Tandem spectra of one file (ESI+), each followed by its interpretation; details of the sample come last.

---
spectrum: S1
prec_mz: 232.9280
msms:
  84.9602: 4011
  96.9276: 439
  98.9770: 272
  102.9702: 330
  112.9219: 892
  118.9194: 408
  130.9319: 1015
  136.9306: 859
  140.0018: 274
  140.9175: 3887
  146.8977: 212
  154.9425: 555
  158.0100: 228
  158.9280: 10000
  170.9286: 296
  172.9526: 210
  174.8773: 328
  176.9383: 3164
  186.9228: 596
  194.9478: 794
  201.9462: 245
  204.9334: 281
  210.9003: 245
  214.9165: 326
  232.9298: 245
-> Likely inorganic or metal-containing ion. Observed at 0.3 min.

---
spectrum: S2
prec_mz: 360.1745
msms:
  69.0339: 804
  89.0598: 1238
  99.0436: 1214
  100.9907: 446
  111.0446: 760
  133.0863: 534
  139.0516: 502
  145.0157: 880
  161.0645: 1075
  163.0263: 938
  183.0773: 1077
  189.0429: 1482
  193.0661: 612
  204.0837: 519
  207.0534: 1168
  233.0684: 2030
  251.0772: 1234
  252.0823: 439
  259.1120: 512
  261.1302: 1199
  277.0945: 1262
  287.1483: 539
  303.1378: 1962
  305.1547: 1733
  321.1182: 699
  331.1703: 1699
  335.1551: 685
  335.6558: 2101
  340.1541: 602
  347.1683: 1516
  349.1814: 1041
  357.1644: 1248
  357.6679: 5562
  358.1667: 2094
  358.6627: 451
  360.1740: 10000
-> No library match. No formula scored well. Low-mass fragments fit 111.0446 C6H7O2+, 89.0598 C4H9O2+. Observed at 4.1 min.

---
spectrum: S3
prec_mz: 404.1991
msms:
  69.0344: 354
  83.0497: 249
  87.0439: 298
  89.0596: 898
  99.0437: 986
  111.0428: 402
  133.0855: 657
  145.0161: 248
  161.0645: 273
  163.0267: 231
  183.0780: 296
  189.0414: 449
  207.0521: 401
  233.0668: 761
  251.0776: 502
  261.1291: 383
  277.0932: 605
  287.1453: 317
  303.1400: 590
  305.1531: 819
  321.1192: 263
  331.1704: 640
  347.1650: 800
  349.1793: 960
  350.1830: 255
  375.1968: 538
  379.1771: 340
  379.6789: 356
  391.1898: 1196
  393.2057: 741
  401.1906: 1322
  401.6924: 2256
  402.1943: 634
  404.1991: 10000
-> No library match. No formula scored well. Low-mass fragments fit 89.0596 C4H9O2+, 87.0439 C4H7O2+, 83.0497 C5H7O+, 69.0344 C4H5O+. Observed at 4.2 min.

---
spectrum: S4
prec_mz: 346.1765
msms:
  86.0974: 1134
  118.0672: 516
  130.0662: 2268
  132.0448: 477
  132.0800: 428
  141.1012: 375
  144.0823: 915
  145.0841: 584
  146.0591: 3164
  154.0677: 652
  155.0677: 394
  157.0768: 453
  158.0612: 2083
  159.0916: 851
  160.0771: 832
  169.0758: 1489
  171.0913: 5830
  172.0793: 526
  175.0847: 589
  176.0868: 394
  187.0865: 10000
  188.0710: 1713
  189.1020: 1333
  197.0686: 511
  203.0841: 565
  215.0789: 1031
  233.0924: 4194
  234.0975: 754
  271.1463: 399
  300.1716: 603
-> C18H24N3O4+; most likely C18H23N3O4 as [M+H]+. No structure assigned. Likely class: Carboxylic acids and derivatives. Observed at 3.5 min.
Annotated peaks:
- 300.1716 C17H22N3O2+
- 233.0924 C12H13N2O3+
- 189.1020 C11H13N2O+
- 188.0710 C11H10NO2+
- 187.0865 C11H11N2O+
- 171.0913 C11H11N2+
- 169.0758 C11H9N2+
- 159.0916 C10H11N2+
- 158.0612 C10H8NO+
- 157.0768 C10H9N2+
- 132.0800 C9H10N+
- 132.0448 C8H6NO+
- 130.0662 C9H8N+
- 86.0974 C5H12N+

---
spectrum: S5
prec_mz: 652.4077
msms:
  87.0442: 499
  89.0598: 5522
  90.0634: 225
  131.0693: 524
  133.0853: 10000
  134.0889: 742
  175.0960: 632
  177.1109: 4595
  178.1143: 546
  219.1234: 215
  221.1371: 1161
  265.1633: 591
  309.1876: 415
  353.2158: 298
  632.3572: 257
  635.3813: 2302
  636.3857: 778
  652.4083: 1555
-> [M+NH4]+ of C28H58O15, probably HO-PEG14-OH, OCCOCCOCCOCCOCCOCCOCCOCCOCCOCCOCCOCCOCCOCCO. Likely class: Organooxygen compounds. Observed at 4.1 min.
Chance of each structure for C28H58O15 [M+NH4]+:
- HO-PEG14-OH, OCCOCCOCCOCCOCCOCCOCCOCCOCCOCCOCCOCCOCCOCCO: 0.86
- none of these: 0.14
Annotated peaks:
- 652.4083 C28H62NO15+ precursor
- 635.3813 C28H59O15+
- 265.1633 C12H25O6+ from *CCOCCOCCOCCOCCOCCO
- 221.1371 C10H21O5+ from *CCOCCOCCOCCOCCO
- 175.0960 C8H15O4+
- 133.0853 C6H13O3+ from *CCOCCOCCO
- 89.0598 C4H9O2+ from *CCOCCO
- 87.0442 C4H7O2+

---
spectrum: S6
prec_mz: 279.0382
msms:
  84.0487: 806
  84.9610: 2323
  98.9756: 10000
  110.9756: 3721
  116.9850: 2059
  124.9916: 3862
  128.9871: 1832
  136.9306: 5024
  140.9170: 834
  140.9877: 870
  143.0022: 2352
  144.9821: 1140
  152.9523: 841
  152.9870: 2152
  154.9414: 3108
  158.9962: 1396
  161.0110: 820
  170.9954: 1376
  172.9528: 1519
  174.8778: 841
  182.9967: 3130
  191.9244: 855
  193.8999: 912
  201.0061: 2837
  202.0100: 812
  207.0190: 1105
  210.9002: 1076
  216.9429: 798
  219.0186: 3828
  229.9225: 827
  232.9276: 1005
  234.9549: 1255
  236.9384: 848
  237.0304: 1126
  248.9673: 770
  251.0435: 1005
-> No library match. No formula scored well. Losses from the precursor: CO to 251.0435, C2H4O2 to 219.0186, C6H10O5 to 116.9850, C6H12O6 to 98.9756. Observed at 0.4 min.

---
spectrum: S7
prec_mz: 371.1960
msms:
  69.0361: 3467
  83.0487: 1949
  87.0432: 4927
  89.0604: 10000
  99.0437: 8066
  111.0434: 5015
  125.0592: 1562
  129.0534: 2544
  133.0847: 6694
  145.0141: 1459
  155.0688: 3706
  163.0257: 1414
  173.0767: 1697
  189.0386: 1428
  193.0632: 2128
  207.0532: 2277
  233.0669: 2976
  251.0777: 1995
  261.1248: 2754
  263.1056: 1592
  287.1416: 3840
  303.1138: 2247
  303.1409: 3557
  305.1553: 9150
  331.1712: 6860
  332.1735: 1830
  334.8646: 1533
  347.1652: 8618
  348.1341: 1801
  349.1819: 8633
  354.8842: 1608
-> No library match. No formula scored well. Low-mass fragments fit 145.0141 C5H5O5+, 89.0604 C4H9O2+, 87.0432 C4H7O2+. Observed at 4.2 min.

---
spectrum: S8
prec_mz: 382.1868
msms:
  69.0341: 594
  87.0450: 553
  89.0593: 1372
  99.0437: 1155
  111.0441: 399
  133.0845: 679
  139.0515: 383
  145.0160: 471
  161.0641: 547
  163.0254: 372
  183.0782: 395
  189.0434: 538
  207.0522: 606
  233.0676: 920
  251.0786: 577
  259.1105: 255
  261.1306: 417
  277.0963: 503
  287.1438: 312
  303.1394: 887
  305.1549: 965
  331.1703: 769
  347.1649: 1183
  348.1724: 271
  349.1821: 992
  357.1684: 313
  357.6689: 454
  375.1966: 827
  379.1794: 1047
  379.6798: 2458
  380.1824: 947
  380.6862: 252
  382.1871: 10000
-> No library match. No formula scored well. Low-mass fragments fit 89.0593 C4H9O2+, 87.0450 C4H7O2+, 69.0341 C4H5O+. Observed at 4.2 min.

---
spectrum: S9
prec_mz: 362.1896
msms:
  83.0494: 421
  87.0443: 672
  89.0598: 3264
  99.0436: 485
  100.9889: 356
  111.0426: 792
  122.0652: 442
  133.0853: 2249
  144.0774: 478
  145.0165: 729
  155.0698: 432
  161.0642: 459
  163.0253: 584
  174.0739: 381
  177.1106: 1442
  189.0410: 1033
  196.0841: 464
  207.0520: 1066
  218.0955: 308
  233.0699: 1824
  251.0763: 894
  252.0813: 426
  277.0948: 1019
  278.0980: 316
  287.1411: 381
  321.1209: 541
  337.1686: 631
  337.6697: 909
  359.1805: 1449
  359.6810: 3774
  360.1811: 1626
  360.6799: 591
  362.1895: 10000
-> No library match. No formula scored well. Low-mass fragments fit 89.0598 C4H9O2+, 87.0443 C4H7O2+. Observed at 4.2 min.

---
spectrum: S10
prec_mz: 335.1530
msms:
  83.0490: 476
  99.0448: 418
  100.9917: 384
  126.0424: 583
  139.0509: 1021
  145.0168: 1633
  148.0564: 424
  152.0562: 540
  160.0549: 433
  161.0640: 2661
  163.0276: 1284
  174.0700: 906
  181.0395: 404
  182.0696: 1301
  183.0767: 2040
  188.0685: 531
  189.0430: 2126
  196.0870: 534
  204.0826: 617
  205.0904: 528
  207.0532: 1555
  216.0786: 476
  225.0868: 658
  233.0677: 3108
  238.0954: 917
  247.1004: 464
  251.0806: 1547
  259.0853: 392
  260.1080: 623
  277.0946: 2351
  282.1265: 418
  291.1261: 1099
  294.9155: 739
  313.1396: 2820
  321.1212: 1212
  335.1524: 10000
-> Likely metal adduct ion. Observed at 4.0 min.

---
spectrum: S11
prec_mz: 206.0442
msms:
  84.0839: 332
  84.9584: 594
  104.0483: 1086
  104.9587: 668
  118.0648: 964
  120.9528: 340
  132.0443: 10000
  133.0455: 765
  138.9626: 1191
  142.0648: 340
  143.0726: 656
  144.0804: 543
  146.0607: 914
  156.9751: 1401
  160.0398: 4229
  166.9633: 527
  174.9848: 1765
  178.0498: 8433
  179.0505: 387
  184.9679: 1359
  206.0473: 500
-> Tentatively xanthurenic acid, O=C(O)c1cc(O)c2cccc(O)c2n1 (C10H7NO4, [M+H]+). This scan alone may not settle the call. Observed at 3.2 min.
Chance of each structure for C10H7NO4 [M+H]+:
- xanthurenic acid, O=C(O)c1cc(O)c2cccc(O)c2n1: 0.50
- none of these: 0.50
Annotated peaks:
- 206.0473 C10H8NO4+ precursor
- 178.0498 C9H8NO3+
- 160.0398 C9H6NO2+
- 132.0443 C8H6NO+
- 118.0648 C8H8N+

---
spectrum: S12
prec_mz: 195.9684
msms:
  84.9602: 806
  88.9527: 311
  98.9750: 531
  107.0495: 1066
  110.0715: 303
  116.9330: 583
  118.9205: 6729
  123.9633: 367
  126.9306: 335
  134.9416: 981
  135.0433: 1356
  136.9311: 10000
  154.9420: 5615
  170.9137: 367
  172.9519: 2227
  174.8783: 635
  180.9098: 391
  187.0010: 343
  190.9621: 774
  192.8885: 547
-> Likely inorganic or metal-containing ion. Observed at 0.3 min.

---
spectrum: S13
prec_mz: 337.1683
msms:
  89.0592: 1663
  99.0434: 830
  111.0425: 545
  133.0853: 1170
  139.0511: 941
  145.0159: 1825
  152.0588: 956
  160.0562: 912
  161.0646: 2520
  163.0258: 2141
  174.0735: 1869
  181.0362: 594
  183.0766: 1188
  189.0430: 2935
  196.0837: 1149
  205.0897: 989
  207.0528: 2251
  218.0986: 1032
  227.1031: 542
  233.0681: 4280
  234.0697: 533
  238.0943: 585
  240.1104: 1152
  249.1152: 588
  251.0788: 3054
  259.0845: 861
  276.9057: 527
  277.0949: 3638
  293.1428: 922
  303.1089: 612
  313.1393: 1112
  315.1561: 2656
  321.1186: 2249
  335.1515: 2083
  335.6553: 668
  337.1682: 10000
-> Reads as calcium adduct ion (CaC17H29O4+). Observed at 4.1 min.

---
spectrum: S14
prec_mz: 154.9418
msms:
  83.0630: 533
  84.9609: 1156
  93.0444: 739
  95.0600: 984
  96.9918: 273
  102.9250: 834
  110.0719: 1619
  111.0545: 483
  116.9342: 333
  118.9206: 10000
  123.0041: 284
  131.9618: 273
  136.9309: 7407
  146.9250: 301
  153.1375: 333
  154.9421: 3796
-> Likely inorganic or metal-containing ion. Observed at 0.3 min.

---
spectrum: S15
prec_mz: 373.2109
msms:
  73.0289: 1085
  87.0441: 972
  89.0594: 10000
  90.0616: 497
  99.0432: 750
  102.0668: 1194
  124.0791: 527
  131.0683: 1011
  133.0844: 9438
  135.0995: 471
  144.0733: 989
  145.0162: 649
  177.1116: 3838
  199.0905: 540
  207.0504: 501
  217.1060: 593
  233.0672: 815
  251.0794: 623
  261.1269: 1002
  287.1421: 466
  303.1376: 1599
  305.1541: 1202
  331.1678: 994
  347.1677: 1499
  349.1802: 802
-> Reads as magnesium adduct ion (MgC17H35NO4S+). Observed at 4.2 min.

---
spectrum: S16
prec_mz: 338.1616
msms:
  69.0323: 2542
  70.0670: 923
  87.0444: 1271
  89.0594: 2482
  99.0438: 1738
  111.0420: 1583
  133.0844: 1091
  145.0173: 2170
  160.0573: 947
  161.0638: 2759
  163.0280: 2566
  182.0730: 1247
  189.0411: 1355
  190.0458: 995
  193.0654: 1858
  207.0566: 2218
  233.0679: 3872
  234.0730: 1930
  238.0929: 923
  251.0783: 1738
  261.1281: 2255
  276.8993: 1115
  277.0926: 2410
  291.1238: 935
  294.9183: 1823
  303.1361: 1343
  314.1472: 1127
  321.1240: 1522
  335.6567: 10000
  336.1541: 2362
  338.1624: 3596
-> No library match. No formula scored well. Low-mass fragments fit 89.0594 C4H9O2+, 87.0444 C4H7O2+. Observed at 4.0 min.

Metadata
Organism or sample type: Mus musculus
MS platform: maXis
Preparation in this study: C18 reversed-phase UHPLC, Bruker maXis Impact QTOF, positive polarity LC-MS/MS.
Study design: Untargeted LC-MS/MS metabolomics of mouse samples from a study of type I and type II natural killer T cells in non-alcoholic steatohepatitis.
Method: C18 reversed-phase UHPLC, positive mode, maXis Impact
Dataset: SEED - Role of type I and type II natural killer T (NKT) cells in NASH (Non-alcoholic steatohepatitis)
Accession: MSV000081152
